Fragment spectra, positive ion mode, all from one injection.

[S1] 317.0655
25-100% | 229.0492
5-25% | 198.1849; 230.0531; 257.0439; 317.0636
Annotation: Formula: undetermined. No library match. tR 203 s.

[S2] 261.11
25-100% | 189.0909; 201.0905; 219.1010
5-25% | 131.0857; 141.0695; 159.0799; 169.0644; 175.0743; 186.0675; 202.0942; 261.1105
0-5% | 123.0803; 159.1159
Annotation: Small ions: 141.0695 C11H9+, 131.0857 C10H11+. Formula: undetermined. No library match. tR 184 s.

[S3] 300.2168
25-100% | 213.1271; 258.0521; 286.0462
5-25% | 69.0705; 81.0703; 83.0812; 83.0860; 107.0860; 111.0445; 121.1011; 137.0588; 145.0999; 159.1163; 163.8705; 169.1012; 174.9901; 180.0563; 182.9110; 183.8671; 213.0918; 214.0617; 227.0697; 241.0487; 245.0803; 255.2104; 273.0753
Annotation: Small ions: 111.0445 C6H7O2+, 107.0860 C8H11+, 83.0860 C6H11+, 81.0703 C6H9+, 69.0705 C5H9+. Formula: undetermined. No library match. tR 198 s.

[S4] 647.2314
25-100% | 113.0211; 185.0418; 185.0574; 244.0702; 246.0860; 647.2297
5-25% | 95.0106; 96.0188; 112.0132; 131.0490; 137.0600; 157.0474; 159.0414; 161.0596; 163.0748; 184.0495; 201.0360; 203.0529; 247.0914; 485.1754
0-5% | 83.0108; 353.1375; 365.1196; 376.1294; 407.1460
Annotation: Small ions: 137.0600 C8H9O2+, 96.0188 C3H2N3O+. Formula: undetermined. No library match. tR 190 s.

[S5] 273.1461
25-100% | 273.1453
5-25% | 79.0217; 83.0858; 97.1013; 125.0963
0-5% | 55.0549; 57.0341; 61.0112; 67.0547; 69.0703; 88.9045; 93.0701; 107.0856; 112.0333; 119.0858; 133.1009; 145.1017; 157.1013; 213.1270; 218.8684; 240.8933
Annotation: Small ions: 145.1017 C11H13+, 125.0963 C8H13O+, 119.0858 C9H11+, 107.0856 C8H11+, 97.1013 C7H13+, 93.0701 C7H9+, 83.0858 C6H11+, 69.0703 C5H9+, 67.0547 C5H7+, 57.0341 C3H5O+. Formula: undetermined. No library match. tR 208 s.

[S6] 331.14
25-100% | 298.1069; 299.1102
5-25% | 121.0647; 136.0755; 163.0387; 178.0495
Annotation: Small ions: 136.0755 C8H10NO+, 121.0647 C8H9O+. Formula: undetermined. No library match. tR 200 s.

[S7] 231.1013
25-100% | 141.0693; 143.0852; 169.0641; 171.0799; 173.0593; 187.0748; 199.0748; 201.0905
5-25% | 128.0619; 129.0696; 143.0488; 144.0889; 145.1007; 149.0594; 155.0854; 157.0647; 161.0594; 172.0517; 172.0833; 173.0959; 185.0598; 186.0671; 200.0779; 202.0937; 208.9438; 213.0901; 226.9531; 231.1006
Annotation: Small ions: 155.0854 C12H11+, 145.1007 C11H13+, 143.0852 C11H11+, 129.0696 C10H9+. Formula: undetermined. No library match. tR 221 s.

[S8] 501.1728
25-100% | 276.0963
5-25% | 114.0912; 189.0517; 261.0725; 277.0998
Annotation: Small ions: 114.0912 C6H12NO+. Formula: undetermined. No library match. tR 214 s.

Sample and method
Organism: Euphorbiaceae
Instrument: Q-Exactive Plus
Preparation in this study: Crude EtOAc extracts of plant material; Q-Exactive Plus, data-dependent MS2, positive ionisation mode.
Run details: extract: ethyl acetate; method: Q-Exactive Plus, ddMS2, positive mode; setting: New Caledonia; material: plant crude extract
Data set: New Caledonian Euphorbiaceae part1
